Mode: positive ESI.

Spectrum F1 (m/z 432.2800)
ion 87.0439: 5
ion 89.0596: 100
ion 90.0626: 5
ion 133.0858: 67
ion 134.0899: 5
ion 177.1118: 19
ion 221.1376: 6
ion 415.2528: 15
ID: [M+NH4]+ of C18H38O10, probably Nonaethylene glycol, OCCOCCOCCOCCOCCOCCOCCOCCOCCO. Estimated probability 0.88. It comes off at 317 s.
Chance of each structure for C18H38O10 [M+NH4]+: Nonaethylene glycol, OCCOCCOCCOCCOCCOCCOCCOCCOCCO 0.88; something else 0.12
Fragment ions: 87.0439: C4H7O2+; 89.0596: C4H9O2+ from *CCOCCO; 221.1376: C10H21O5+ from *CCOCCOCCOCCOCCO; 415.2528: C18H39O10+ (loss of NH3)

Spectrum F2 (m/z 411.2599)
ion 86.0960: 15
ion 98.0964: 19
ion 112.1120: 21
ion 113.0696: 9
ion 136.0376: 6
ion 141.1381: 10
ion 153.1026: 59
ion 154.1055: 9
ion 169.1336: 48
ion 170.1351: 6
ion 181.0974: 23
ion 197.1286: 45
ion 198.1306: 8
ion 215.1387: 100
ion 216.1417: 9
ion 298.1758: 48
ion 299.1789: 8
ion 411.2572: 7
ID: C20H35N4O5+; most likely C20H34N4O5 as [M+H]+. No structure assigned. Estimated probability 0.85. It comes off at 298 s.
Fragment ions: 86.0960: C5H12N+; 98.0964: C6H12N+; 112.1120: C7H14N+; 113.0696: C5H9N2O+; 141.1381: C8H17N2+; 153.1026: C8H13N2O+; 169.1336: C9H17N2O+; 181.0974: C9H13N2O2+; 197.1286: C10H17N2O2+; 215.1387: C10H19N2O3+; 298.1758: C14H24N3O4+; 411.2572: precursor

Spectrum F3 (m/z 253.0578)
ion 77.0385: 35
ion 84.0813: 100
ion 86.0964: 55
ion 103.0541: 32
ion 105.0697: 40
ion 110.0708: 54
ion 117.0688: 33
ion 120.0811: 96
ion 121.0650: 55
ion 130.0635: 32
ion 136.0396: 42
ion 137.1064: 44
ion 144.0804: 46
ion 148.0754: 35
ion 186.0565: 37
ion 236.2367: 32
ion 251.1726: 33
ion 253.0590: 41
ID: Formula candidates: C7H14N2O6P+ 0.09. Small ions: 86.0964 C5H12N+, 84.0813 C5H10N+. Possible markers: 86.0964 (leucine or isoleucine immonium), 84.0813 (lysine or pipecolate immonium). It comes off at 299 s.

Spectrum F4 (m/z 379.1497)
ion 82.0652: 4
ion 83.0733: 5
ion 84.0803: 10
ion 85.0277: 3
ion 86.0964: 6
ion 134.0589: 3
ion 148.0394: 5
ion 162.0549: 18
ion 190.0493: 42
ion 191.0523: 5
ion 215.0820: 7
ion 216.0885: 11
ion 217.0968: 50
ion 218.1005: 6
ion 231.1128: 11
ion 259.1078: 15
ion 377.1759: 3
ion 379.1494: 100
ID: Formula candidates: C18H23N2O7+ 0.51. The first would be C18H22N2O7 as [M+H]+. Under C18H23N2O7+: peaks explained: 259.1078 C14H15N2O3+, 231.1128 C13H15N2O2+, 217.0968 C12H13N2O2+, 215.0820 C12H11N2O2+, 190.0493 C10H8NO3+, 162.0549 C9H8NO2+, 148.0394 C8H6NO2+, 134.0589 C8H8NO+, 86.0964 C5H12N+, 85.0277 C4H5O2+, 84.0803 C5H10N+, 82.0652 C5H8N+. Precursor loses C6H10O5 to 217.0968. It comes off at 317 s.

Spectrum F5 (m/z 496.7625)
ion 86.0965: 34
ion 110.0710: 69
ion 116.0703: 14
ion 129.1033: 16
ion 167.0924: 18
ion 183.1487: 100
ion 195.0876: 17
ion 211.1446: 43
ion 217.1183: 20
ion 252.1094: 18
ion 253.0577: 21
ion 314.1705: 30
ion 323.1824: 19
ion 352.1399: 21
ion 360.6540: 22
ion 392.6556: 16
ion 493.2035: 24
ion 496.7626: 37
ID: Small ions: 129.1033 C6H13N2O+, 116.0703 C5H10NO2+, 86.0965 C5H12N+. Possible markers: 86.0965 (leucine or isoleucine immonium). It comes off at 298 s.

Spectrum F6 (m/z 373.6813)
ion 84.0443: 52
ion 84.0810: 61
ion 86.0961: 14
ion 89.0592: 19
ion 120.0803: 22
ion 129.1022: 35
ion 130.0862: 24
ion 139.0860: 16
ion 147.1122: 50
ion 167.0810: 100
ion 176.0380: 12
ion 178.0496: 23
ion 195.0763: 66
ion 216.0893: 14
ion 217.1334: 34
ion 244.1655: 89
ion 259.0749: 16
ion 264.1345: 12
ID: Small ions: 89.0592 C4H9O2+, 86.0961 C5H12N+, 84.0810 C5H10N+. Possible markers: 89.0592 (polyethylene glycol unit), 84.0810 (lysine or pipecolate immonium). It comes off at 308 s.

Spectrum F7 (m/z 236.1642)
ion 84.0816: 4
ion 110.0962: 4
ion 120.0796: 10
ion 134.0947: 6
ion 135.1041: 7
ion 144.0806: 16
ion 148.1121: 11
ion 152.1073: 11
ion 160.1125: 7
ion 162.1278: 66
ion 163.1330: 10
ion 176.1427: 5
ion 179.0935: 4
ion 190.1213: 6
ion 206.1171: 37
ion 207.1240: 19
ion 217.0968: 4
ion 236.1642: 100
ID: C14H22NO2+; most likely C14H21NO2 as [M+H]+. No structure assigned. Estimated probability 0.72. It comes off at 297 s.
Fragment ions: 84.0816: C5H10N+; 110.0962: C7H12N+; 120.0796: C8H10N+; 148.1121: C10H14N+ (loss of C4H8O2); 152.1073: C9H14NO+ (loss of C5H8O); 160.1125: C11H14N+ (loss of C3H8O2); 162.1278: C11H16N+ (loss of C3H6O2); 176.1427: C12H18N+ (loss of C2H4O2); 190.1213: C12H16NO+ (loss of C2H6O); 206.1171: C12H16NO2+ (loss of C2H6); 236.1642: precursor

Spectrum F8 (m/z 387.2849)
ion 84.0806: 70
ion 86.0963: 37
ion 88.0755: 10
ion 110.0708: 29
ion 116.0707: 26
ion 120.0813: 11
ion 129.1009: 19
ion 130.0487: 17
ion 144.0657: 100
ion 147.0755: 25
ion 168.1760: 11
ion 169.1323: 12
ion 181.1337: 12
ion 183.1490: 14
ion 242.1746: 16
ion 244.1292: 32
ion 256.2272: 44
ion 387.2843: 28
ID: Formula candidates: C20H39N2O5+ 0.51. The first would be C20H38N2O5 as [M+H]+. Under C20H39N2O5+: main product ions: 256.2272 C15H30NO2+, 242.1746 C13H24NO3+, 183.1490 C10H19N2O+, 181.1337 C10H17N2O+, 169.1323 C9H17N2O+, 168.1760 C11H22N+, 147.0755 C5H11N2O3+, 130.0487 C5H8NO3+, 129.1009 C6H13N2O+, 120.0813 C8H10N+, 116.0707 C5H10NO2+, 88.0755 C4H10NO+, 86.0963 C5H12N+, 84.0806 C5H10N+. It comes off at 324 s.

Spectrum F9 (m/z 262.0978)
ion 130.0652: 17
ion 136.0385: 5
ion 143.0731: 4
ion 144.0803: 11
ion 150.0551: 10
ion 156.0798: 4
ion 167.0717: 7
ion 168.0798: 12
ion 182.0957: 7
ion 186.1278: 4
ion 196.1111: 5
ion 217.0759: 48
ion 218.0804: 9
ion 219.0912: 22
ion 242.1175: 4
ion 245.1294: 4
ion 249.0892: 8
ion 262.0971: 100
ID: Formula candidates: C15H17ClNO+ 0.61. The first would be C15H16ClNO as [M+H]+. Under C15H17ClNO+: fragments: 219.0912 C14H16Cl+, 217.0759 C14H14Cl+, 196.1111 C14H14N+, 186.1278 C13H16N+, 182.0957 C13H12N+, 168.0798 C12H10N+, 156.0798 C11H10N+, 130.0652 C9H8N+. Precursor loses HNCO to 219.0912, CH3NO to 217.0759. It comes off at 312 s.

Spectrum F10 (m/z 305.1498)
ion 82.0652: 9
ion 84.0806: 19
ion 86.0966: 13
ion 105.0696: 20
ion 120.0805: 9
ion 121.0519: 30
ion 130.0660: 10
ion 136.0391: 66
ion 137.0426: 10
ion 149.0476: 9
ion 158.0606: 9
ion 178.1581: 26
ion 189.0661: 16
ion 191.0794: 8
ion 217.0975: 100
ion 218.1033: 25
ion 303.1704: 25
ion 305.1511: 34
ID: Reads as calcium adduct ion (CaC13H26N2O2Na+). Estimated probability 0.52. It comes off at 295 s.

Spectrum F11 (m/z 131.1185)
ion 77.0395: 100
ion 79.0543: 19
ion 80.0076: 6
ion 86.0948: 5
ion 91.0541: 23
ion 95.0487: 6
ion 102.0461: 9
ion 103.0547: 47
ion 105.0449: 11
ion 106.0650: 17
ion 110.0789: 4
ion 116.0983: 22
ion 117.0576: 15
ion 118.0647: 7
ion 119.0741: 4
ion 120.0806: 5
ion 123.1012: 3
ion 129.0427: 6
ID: Unassigned. It comes off at 308 s.

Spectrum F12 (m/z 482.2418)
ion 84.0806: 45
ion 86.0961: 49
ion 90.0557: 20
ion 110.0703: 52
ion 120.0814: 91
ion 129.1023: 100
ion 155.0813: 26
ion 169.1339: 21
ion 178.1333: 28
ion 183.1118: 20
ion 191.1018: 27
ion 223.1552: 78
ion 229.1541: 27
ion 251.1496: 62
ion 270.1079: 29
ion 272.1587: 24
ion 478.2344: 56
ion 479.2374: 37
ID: Small ions: 120.0814 C8H10N+, 90.0557 C3H8NO2+, 86.0961 C5H12N+, 84.0806 C5H10N+. Possible markers: 120.0814 (phenylalanine immonium), 86.0961 (leucine or isoleucine immonium), 84.0806 (lysine or pipecolate immonium). It comes off at 321 s.

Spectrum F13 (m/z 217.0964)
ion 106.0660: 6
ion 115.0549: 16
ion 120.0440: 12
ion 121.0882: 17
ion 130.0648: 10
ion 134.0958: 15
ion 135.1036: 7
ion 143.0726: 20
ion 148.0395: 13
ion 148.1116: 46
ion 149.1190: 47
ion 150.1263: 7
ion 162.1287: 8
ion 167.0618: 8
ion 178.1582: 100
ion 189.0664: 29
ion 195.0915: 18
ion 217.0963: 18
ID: Precursor loses C2H4 to 189.0664. Small ions: 115.0549 C9H7+. It comes off at 302 s.

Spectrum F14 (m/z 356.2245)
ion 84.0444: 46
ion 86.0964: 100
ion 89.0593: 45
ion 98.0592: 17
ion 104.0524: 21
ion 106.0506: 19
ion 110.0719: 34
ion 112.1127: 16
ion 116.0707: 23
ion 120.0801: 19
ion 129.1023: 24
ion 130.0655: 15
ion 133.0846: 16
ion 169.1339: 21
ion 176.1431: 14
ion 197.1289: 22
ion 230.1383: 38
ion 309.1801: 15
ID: Small ions: 130.0655 C9H8N+, 116.0707 C5H10NO2+, 112.1127 C7H14N+, 89.0593 C4H9O2+, 86.0964 C5H12N+. Possible markers: 130.0655 (indole methylene), 89.0593 (polyethylene glycol unit), 86.0964 (leucine or isoleucine immonium). It comes off at 293 s.

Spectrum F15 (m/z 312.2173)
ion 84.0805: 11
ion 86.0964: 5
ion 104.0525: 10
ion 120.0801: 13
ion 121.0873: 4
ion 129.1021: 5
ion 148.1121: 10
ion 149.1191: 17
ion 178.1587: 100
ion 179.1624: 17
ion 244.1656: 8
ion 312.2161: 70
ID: Formula candidates: C17H30NO4+ 0.53. Under C17H30NO4+: main product ions: 178.1587 C12H20N+, 148.1121 C10H14N+, 120.0801 C8H10N+, 86.0964 C5H12N+, 84.0805 C5H10N+. It comes off at 314 s.

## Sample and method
Organism or sample type: Xenorhabdus eapokensis
MS platform: impact
Preparation in this study: Culture with XAD-16 resin extracted with n-butanol, dried, taken up in methanol, 1:10 dilution; UltiMate 3000 UPLC with Impact II qTOF, positive ESI, MeCN/0.1% formic acid gradient, MS/MS.
Material: bacterial culture extract
Extract: n-butanol extract of XAD-16 resin
Method: UPLC-ESI-qTOF Impact II, positive mode
Dataset: Xenorhabdus eapokensis
MassIVE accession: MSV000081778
